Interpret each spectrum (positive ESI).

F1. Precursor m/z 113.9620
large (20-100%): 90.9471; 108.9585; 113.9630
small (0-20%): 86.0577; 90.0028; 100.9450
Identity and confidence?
Likely inorganic or metal-containing ion. This scan alone may not settle the call. RT = 12.3 min

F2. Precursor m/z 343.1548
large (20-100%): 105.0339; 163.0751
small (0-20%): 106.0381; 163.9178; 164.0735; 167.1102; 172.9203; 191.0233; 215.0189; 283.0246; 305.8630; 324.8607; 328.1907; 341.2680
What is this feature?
[M+H]+ of C20H22O5; a weak lead is Di(propylene glycol) dibenzoate, CC(COCC(C)OC(=O)c1ccccc1)OC(=O)c1ccccc1 or something close to it. This scan alone may not settle the call. RT = 12.6 min.
Possible structures for C20H22O5 [M+H]+ (probability): Di(propylene glycol) dibenzoate, CC(COCC(C)OC(=O)c1ccccc1)OC(=O)c1ccccc1: 0.46; 2-(2-benzoyloxypropoxy)propyl benzoate, CC(COC(=O)c1ccccc1)OCC(C)OC(=O)c1ccccc1: 0.06; 3-(3-benzoyloxypropoxy)propyl benzoate, O=C(OCCCOCCCOC(=O)c1ccccc1)c1ccccc1: 0.05; none of these: 0.43
Assigned peaks: m/z 105.0339 C7H5O+; m/z 163.0751 C10H11O2+

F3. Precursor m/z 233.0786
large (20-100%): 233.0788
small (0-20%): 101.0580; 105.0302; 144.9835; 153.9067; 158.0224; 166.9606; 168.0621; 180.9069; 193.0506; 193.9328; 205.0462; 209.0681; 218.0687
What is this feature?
Tentative composition C11H14NaO4+. This scan alone may not settle the call. RT = 12.1 min

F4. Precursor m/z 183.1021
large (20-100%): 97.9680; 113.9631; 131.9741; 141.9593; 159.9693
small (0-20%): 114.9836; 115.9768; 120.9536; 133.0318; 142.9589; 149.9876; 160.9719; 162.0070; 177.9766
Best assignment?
Likely inorganic or metal-containing ion. RT = 12.8 min

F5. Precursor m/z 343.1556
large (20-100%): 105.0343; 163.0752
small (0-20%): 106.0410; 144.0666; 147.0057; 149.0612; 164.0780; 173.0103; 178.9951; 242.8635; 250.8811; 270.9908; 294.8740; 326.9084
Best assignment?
[M+H]+ of C20H22O5; probably Di(propylene glycol) dibenzoate, CC(COCC(C)OC(=O)c1ccccc1)OC(=O)c1ccccc1 or a near isomer. This scan alone may not settle the call. RT = 12.0 min.
Possible structures for C20H22O5 [M+H]+ (probability): Di(propylene glycol) dibenzoate, CC(COCC(C)OC(=O)c1ccccc1)OC(=O)c1ccccc1: 0.35; 2-(2-benzoyloxypropoxy)propyl benzoate, CC(COC(=O)c1ccccc1)OCC(C)OC(=O)c1ccccc1: 0.08; 3-(3-benzoyloxypropoxy)propyl benzoate, O=C(OCCCOCCCOC(=O)c1ccccc1)c1ccccc1: 0.07; 2-(1-benzoyloxypropan-2-yloxy)propyl benzoate, CC(COC(=O)c1ccccc1)OC(C)COC(=O)c1ccccc1: 0.06; none of these: 0.44
Assigned peaks: m/z 105.0343 C7H5O+; m/z 163.0752 C10H11O2+

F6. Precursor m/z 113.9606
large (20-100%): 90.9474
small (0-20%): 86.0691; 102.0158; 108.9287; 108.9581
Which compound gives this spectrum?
Likely inorganic or metal-containing ion. RT = 12.2 min

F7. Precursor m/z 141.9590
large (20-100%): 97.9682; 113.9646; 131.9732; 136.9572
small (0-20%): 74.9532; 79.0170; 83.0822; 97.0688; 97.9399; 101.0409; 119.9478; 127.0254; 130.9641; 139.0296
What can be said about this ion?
Likely inorganic or metal-containing ion. RT = 12.6 min

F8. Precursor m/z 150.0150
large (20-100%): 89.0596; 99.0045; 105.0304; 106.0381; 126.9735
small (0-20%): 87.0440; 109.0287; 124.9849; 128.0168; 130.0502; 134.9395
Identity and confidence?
No confident formula. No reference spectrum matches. RT = 12.6 min

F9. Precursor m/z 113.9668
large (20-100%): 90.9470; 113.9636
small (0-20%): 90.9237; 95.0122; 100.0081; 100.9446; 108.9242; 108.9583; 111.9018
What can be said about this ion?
Likely inorganic or metal-containing ion. This scan alone may not settle the call. RT = 12.2 min

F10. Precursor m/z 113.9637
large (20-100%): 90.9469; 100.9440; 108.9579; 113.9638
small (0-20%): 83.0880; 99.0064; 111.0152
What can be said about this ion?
Likely inorganic or metal-containing ion. RT = 12.2 min

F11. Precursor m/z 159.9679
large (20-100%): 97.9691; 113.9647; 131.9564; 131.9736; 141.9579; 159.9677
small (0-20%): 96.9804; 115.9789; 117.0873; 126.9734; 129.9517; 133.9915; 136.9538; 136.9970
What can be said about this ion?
Likely inorganic or metal-containing ion. RT = 12.1 min

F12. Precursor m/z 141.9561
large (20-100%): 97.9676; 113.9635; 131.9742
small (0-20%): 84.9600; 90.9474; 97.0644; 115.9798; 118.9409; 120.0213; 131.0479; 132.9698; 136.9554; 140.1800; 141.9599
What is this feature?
Likely inorganic or metal-containing ion. RT = 12.3 min

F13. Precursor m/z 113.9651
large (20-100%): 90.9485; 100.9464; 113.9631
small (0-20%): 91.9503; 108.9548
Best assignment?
Probably not a sample metabolite as such: iron adduct ion, FeC2H4NO+. RT = 12.0 min

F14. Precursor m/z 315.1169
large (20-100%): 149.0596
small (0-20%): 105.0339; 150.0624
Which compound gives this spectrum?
Ranked ion formulas (unconfirmed): C17H19N2O2S+, score 0.12. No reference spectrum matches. RT = 11.9 min

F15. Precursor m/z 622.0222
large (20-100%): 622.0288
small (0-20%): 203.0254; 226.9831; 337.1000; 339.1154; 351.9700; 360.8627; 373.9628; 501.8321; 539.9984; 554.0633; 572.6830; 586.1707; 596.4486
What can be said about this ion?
Likely inorganic or metal-containing ion. RT = 12.6 min

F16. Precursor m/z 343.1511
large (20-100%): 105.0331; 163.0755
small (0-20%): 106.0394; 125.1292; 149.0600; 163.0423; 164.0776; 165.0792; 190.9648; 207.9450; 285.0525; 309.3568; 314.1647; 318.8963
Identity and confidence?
No confident formula. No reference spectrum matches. RT = 12.7 min

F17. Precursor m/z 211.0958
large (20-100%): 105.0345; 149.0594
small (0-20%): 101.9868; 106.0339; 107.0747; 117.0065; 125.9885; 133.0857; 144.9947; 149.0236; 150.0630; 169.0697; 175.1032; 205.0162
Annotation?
[M+H]+ of C11H14O4, probably 2-(2-Hydroxyethoxy)ethyl benzoate, O=C(OCCOCCO)c1ccccc1. Likely class: Benzene and substituted derivatives. This scan alone may not settle the call. RT = 12.8 min.
Possible structures for C11H14O4 [M+H]+ (probability): 2-(2-Hydroxyethoxy)ethyl benzoate, O=C(OCCOCCO)c1ccccc1: 0.77; none of these: 0.23
Assigned peaks: m/z 105.0345 C7H5O+ benzoyl; m/z 149.0236 C8H5O3+; m/z 149.0594 C9H9O2+ (*CCOC(=O)c1ccccc1)

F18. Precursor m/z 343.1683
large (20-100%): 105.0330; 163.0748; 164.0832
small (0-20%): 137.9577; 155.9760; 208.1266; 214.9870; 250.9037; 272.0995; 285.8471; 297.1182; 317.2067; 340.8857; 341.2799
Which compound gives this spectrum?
Ranked ion formulas (unconfirmed): C24H23O2+, score 0.16. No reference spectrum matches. RT = 12.0 min

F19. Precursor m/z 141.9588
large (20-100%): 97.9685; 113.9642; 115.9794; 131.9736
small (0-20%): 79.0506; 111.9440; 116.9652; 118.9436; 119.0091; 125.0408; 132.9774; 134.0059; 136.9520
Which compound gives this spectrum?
Likely inorganic or metal-containing ion. RT = 12.2 min

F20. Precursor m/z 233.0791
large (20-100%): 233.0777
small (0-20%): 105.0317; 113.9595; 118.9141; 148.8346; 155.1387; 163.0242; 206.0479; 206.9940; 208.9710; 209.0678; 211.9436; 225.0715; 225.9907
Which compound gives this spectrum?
The ion is C11H14NaO4+. Another ion of the same compound would help confirm this. RT = 13.0 min

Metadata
Source: Homo sapiens
Acquired on: maXis
Material: feces
Data set: Danone fermentation study
